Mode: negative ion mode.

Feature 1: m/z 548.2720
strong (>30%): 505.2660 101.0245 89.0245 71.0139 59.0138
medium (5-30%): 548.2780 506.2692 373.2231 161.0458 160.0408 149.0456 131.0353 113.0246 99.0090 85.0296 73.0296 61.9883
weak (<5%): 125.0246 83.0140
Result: Ion formula probably C25H42NO12-. CE 27.5.
Peak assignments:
59.0138: C2H3O2-
71.0139: C3H3O2-
73.0296: C3H5O2-
83.0140: C4H3O2-
85.0296: C4H5O2-
89.0245: C3H5O3-
99.0090: C4H3O3-
101.0245: C4H5O3-
113.0246: C5H5O3-
125.0246: C6H5O3-
131.0353: C5H7O4-
149.0456: C5H9O5-
160.0408: C9H6NO2-
161.0458: C6H9O5-
373.2231: C19H33O7-
505.2660: C24H41O11- (HNCO lost)
548.2780: C25H42NO12- precursor

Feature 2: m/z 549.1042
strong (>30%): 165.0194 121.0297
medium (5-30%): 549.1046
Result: [M-H]- of C28H22O12; a weak lead is O=C(O)c1ccc(C(=O)OCCOC(=O)c2ccc(C(=O)OCCOC(=O)c3ccc(C(=O)O)cc3)cc2)cc1 or something close to it. CE 27.5.
Structure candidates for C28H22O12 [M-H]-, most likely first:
0.38 O=C(O)c1ccc(C(=O)OCCOC(=O)c2ccc(C(=O)OCCOC(=O)c3ccc(C(=O)O)cc3)cc2)cc1
0.62 none of these
Peak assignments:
121.0297: C7H5O2-
165.0194: C8H5O4-
549.1046: C28H21O12- precursor

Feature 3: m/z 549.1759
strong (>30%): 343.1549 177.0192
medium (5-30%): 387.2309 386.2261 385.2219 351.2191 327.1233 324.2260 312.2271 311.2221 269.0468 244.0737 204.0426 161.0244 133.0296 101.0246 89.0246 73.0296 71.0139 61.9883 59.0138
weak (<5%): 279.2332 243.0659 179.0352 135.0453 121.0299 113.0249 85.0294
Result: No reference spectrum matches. No formula scored well. Small ions: 101.0246 C4H5O3-, 89.0246 C3H5O3-, 73.0296 C3H5O2-, 71.0139 C3H3O2-, 59.0138 C2H3O2-. CE 27.5.

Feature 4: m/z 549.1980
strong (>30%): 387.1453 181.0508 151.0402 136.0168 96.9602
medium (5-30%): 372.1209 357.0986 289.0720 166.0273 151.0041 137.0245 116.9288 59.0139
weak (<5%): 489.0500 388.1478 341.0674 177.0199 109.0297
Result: C27H33O12-; most likely C27H34O12 as [M-H]-. No structure assigned. CE 27.5.
Structure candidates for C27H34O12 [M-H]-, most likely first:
0.16 Eucommin A, COc1cc(C2OCC3C(c4cc(OC)c(OC5OC(CO)C(O)C(O)C5O)c(OC)c4)OCC23)ccc1O
0.06 Isoeucommin A, COc1cc(C2OCC3C(c4cc(OC)c(O)c(OC)c4)OCC23)ccc1OC1OC(CO)C(O)C(O)C1O
0.78 none of these
Peak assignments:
59.0139: C2H3O2-
109.0297: C6H5O2-
136.0168: C7H4O3-•
137.0245: C7H5O3-
151.0402: C8H7O3-
166.0273: C8H6O4-•
177.0199: C9H5O4-
181.0508: C9H9O4-
289.0720: C15H13O6-
341.0674: C18H13O7-
357.0986: C19H17O7-
387.1453: C21H23O7-

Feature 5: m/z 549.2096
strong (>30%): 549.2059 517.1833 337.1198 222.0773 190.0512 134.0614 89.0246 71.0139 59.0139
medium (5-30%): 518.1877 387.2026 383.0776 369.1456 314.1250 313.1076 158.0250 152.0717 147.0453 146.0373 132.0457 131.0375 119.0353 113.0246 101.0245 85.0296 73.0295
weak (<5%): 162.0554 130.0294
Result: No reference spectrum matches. Tentative formulas, best first: C26H33N2O11- (97% of fragment height); C27H37N2O6S2- (97% of fragment height). Losses from the precursor: CH4O to 517.1833, C6H12O6 to 369.1456. Small ions: 113.0246 C5H5O3-, 101.0245 C4H5O3-, 89.0246 C3H5O3-, 85.0296 C4H5O2-, 73.0295 C3H5O2-, 71.0139 C3H3O2-, 59.0139 C2H3O2-. CE 27.5.

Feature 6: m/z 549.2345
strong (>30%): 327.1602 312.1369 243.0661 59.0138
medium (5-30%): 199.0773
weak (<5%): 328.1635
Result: Ion formula probably C28H37O11-. CE 27.5.
Peak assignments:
59.0138: C2H3O2-
199.0773: C13H11O2-
243.0661: C14H11O4-
312.1369: C19H20O4-•
327.1602: C20H23O4-

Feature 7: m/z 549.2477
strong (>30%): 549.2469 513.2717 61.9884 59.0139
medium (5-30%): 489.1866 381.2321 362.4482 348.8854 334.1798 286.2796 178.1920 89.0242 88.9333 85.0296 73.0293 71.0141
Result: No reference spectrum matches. No formula scored well. Losses from the precursor: HCl to 513.2717. Small ions: 89.0242 C3H5O3-, 85.0296 C4H5O2-, 73.0293 C3H5O2-, 71.0141 C3H3O2-, 59.0139 C2H3O2-. CE 27.5.

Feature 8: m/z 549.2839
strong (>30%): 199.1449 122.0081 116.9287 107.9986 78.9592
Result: Ion formula probably C26H46O10P-. CE 27.5.

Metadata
Species named by the depositors: Clematis chinensis
Mass spectrometer: Q Exactive
Study: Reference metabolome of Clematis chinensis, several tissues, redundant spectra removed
